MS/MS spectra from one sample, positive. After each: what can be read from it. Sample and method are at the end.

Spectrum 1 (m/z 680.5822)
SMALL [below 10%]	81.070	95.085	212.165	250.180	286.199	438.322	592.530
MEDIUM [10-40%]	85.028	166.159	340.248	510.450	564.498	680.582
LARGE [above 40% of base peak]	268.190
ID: Candidate ion formulas, none certain: C41H78NO6+ (score 0.75, explains 96%). If right, neutral C41H74O6, [M+NH4]+. If C41H78NO6+: fragment formulas: 564.498 C35H66NO4+, 510.450 C31H60NO4+, 438.322 C25H44NO5+, 340.248 C19H34NO4+, 268.190 C15H26NO3+, 212.165 C12H22NO2+, 166.159 C11H20N+, 85.028 C4H5O2+. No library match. RT = 656 s

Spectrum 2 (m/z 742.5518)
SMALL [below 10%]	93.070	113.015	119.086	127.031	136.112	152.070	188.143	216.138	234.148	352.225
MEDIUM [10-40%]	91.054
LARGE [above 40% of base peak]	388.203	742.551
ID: By mass alone: 119.086 C9H11+, 91.054 C7H7+. Candidate ion formulas, none certain: C45H77NO5P+ (score 0.10, explains 100%). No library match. RT = 668 s

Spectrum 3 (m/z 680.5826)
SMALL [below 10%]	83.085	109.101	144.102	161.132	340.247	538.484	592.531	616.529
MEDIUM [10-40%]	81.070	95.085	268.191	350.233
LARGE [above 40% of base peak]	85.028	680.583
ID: Tentative composition C41H78NO6+. RT = 661 s.
Assigned peaks: 81.070 C6H9+; 83.085 C6H11+; 85.028 C4H5O2+; 95.085 C7H11+; 109.101 C8H13+; 161.132 C12H17+; 268.191 C15H26NO3+; 340.247 C19H34NO4+; 350.233 C20H32NO4+; 538.484 C33H64NO4+; 592.531 C37H70NO4+ loss of C4H8O2; 616.529 C39H70NO4+ loss of C2H8O2; 680.583 precursor

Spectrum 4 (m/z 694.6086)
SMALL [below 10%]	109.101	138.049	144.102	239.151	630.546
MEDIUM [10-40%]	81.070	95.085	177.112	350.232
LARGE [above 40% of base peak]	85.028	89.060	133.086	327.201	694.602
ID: By mass alone: 109.101 C8H13+, 95.085 C7H11+, 89.060 C4H9O2+, 85.028 C4H5O2+, 81.070 C6H9+. Possible markers: 89.060 (polyethylene glycol unit). No formula scored well. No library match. RT = 696 s

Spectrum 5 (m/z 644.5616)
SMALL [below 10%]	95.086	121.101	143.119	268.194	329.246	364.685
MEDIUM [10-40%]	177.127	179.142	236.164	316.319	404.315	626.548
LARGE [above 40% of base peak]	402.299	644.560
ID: Tentative composition C41H74NO4+. RT = 703 s.
Assigned peaks: 95.086 C7H11+; 121.101 C9H13+; 177.127 C12H17O+; 236.164 C14H22NO2+; 316.319 C19H42NO2+; 329.246 C22H33O2+; 402.299 C25H40NO3+; 404.315 C25H42NO3+; 626.548 C41H72NO3+ loss of H2O; 644.560 precursor

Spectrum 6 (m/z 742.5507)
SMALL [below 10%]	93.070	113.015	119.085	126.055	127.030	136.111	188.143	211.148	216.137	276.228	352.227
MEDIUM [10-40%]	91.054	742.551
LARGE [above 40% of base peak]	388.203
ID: By mass alone: 119.085 C9H11+, 91.054 C7H7+. No formula scored well. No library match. RT = 663 s

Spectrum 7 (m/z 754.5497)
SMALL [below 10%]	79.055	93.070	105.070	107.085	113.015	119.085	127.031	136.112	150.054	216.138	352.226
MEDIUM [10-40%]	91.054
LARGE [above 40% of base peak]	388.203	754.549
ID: By mass alone: 119.085 C9H11+, 91.054 C7H7+. No formula scored well. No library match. RT = 654 s

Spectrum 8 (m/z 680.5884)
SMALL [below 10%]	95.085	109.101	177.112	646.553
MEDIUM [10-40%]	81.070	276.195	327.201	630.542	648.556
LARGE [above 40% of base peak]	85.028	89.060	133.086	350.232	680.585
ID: By mass alone: 109.101 C8H13+, 95.085 C7H11+, 89.060 C4H9O2+, 85.028 C4H5O2+, 81.070 C6H9+. Possible markers: 89.060 (polyethylene glycol unit). No formula scored well. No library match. RT = 675 s

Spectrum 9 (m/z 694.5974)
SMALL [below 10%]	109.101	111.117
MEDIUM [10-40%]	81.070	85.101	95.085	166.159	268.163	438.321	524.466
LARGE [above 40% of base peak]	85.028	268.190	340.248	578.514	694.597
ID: Tentative composition C42H80NO6+. RT = 680 s.
Assigned peaks: 81.070 C6H9+; 85.028 C4H5O2+; 85.101 C6H13+; 95.085 C7H11+; 109.101 C8H13+; 111.117 C8H15+; 166.159 C11H20N+; 268.190 C15H26NO3+; 340.248 C19H34NO4+; 438.321 C25H44NO5+; 524.466 C32H62NO4+; 578.514 C36H68NO4+; 694.597 precursor

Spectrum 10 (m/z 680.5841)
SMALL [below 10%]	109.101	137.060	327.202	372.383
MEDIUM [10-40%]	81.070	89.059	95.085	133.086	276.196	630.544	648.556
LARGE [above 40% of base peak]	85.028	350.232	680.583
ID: Mass differences fit CH4O to 648.556. By mass alone: 109.101 C8H13+, 95.085 C7H11+, 89.059 C4H9O2+, 85.028 C4H5O2+, 81.070 C6H9+. Possible markers: 89.059 (polyethylene glycol unit). No formula scored well. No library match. RT = 671 s

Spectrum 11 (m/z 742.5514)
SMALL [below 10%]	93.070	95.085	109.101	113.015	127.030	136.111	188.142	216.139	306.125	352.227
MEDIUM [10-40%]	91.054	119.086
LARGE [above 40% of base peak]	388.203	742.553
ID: By mass alone: 119.086 C9H11+, 91.054 C7H7+. Candidate ion formulas, none certain: C45H77NO5P+ (score 0.09, explains 100%). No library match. RT = 698 s

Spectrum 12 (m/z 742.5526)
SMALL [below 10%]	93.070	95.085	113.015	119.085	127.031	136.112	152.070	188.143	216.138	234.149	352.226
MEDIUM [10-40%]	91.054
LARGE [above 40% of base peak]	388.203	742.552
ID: By mass alone: 119.085 C9H11+, 91.054 C7H7+. Candidate ion formulas, none certain: C45H77NO5P+ (score 0.12, explains 100%). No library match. RT = 688 s

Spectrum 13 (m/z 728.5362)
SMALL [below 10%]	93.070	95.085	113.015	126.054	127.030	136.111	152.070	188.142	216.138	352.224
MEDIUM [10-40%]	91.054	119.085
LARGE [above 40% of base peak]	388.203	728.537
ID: By mass alone: 119.085 C9H11+, 91.054 C7H7+. Candidate ion formulas, none certain: C44H75NO5P+ (score 0.11, explains 100%). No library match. RT = 657 s

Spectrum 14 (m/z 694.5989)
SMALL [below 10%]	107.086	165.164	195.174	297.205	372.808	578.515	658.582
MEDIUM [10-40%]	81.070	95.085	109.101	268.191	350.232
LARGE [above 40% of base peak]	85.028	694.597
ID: Ion C42H80NO6+, likely [M]+ of C42H80NO6; structure open. This scan alone may not settle the call. RT = 676 s.
Assigned peaks: 81.070 C6H9+; 85.028 C4H5O2+; 95.085 C7H11+; 107.086 C8H11+; 109.101 C8H13+; 165.164 C12H21+; 195.174 C13H23O+; 268.191 C15H26NO3+; 297.205 C17H29O4+; 350.232 C20H32NO4+; 578.515 C36H68NO4+; 694.597 precursor

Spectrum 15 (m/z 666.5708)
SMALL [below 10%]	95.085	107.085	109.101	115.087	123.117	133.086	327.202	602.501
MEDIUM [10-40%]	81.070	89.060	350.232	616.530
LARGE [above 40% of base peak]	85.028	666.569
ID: Tentative composition C40H76NO6+. This scan alone may not settle the call. RT = 653 s.
Assigned peaks: 81.070 C6H9+; 85.028 C4H5O2+; 95.085 C7H11+; 107.085 C8H11+; 109.101 C8H13+; 123.117 C9H15+; 350.232 C20H32NO4+; 616.530 C39H70NO4+ loss of CH6O2; 666.569 precursor

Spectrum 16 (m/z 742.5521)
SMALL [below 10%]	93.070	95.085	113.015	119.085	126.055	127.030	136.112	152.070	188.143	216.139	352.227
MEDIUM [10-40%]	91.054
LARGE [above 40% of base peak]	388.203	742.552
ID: By mass alone: 119.085 C9H11+, 91.054 C7H7+. Candidate ion formulas, none certain: C45H77NO5P+ (score 0.12, explains 100%). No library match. RT = 693 s

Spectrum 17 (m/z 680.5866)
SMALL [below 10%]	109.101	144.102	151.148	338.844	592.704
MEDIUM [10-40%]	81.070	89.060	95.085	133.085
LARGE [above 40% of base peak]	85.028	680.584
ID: By mass alone: 151.148 C11H19+, 109.101 C8H13+, 95.085 C7H11+, 89.060 C4H9O2+, 85.028 C4H5O2+, 81.070 C6H9+. Possible markers: 89.060 (polyethylene glycol unit). No formula scored well. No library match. RT = 679 s

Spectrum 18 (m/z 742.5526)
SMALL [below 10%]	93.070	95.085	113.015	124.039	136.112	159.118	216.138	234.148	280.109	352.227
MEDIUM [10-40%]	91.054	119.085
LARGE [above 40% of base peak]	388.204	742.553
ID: By mass alone: 119.085 C9H11+, 95.085 C7H11+, 91.054 C7H7+. Candidate ion formulas, none certain: C45H77NO5P+ (score 0.09, explains 89%). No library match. RT = 704 s

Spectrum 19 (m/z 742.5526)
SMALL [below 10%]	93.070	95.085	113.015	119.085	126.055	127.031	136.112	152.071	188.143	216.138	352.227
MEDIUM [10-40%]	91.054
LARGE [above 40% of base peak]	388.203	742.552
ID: By mass alone: 119.085 C9H11+, 91.054 C7H7+. Candidate ion formulas, none certain: C45H77NO5P+ (score 0.12, explains 100%). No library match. RT = 683 s

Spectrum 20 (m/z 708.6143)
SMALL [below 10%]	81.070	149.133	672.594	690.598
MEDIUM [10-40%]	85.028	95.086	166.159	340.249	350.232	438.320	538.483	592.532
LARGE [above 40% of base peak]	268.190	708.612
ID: Candidate ion formulas, none certain: C43H82NO6+ (score 0.77, explains 91%). If C43H82NO6+: peaks explained: 672.594 C43H78NO4+, 592.532 C37H70NO4+, 538.483 C33H64NO4+, 438.320 C25H44NO5+, 350.232 C20H32NO4+, 340.249 C19H34NO4+, 268.190 C15H26NO3+, 166.159 C11H20N+, 149.133 C11H17+, 95.086 C7H11+, 85.028 C4H5O2+, 81.070 C6H9+. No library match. RT = 704 s

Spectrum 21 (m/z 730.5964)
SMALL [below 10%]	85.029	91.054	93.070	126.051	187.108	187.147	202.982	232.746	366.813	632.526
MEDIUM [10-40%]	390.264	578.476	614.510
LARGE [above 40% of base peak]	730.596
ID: By mass alone: 93.070 C7H9+, 91.054 C7H7+, 85.029 C4H5O2+. No formula scored well. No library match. RT = 697 s

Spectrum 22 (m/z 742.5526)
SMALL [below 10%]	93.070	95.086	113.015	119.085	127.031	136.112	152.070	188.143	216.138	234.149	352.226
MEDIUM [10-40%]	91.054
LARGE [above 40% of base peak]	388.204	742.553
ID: By mass alone: 119.085 C9H11+, 91.054 C7H7+. Candidate ion formulas, none certain: C45H77NO5P+ (score 0.12, explains 100%). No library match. RT = 678 s

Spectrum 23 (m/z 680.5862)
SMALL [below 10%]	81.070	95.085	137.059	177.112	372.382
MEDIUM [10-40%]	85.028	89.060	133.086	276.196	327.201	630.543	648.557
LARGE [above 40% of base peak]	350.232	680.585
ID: By mass alone: 95.085 C7H11+, 89.060 C4H9O2+, 85.028 C4H5O2+, 81.070 C6H9+. Possible markers: 89.060 (polyethylene glycol unit). No formula scored well. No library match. RT = 674 s

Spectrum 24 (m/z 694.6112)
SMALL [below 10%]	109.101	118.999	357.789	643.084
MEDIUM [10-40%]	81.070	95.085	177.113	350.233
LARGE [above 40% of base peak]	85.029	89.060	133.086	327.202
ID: By mass alone: 109.101 C8H13+, 95.085 C7H11+, 89.060 C4H9O2+, 85.029 C4H5O2+, 81.070 C6H9+. Possible markers: 89.060 (polyethylene glycol unit). No formula scored well. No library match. RT = 697 s

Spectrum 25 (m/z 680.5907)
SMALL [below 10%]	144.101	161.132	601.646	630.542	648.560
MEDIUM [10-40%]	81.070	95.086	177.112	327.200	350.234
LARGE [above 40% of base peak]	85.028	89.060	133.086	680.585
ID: By mass alone: 161.132 C12H17+, 95.086 C7H11+, 89.060 C4H9O2+, 85.028 C4H5O2+, 81.070 C6H9+. Possible markers: 89.060 (polyethylene glycol unit). No formula scored well. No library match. RT = 676 s

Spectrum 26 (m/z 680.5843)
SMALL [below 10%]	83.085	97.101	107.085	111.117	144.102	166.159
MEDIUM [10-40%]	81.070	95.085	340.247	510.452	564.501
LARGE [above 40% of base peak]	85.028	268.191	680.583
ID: By mass alone: 166.159 C11H20N+, 144.102 C7H14NO2+, 111.117 C8H15+, 107.085 C8H11+, 97.101 C7H13+, 95.085 C7H11+, 85.028 C4H5O2+, 83.085 C6H11+, 81.070 C6H9+. Candidate ion formulas, none certain: C41H78NO6+ (score 0.43, explains 77%). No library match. RT = 653 s

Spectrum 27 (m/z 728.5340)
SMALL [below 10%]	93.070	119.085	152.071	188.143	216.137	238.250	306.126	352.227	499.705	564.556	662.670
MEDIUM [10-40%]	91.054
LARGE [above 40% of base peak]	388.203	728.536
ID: By mass alone: 119.085 C9H11+, 91.054 C7H7+. No formula scored well. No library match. RT = 661 s

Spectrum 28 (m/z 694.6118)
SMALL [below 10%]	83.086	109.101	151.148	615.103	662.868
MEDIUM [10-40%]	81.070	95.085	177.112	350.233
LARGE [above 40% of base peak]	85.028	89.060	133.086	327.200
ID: By mass alone: 151.148 C11H19+, 109.101 C8H13+, 95.085 C7H11+, 89.060 C4H9O2+, 85.028 C4H5O2+, 81.070 C6H9+. Possible markers: 89.060 (polyethylene glycol unit). No formula scored well. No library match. RT = 702 s

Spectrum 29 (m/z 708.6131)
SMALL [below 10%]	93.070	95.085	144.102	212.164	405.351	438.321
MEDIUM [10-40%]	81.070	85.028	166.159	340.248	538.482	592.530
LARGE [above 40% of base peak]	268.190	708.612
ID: Candidate ion formulas, none certain: C43H82NO6+ (score 0.84, explains 92%). If C43H82NO6+: peaks explained: 592.530 C37H70NO4+, 538.482 C33H64NO4+, 438.321 C25H44NO5+, 340.248 C19H34NO4+, 268.190 C15H26NO3+, 212.164 C12H22NO2+, 166.159 C11H20N+, 95.085 C7H11+, 93.070 C7H9+, 85.028 C4H5O2+, 81.070 C6H9+. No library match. RT = 698 s

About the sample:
Organism: Tunicata
Mass spectrometer: 6545 Q-TOF LC/MS
Preparation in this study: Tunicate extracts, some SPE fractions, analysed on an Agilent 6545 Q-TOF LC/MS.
Material: tunicate
Method: Agilent 6545 Q-TOF LC/MS
Title: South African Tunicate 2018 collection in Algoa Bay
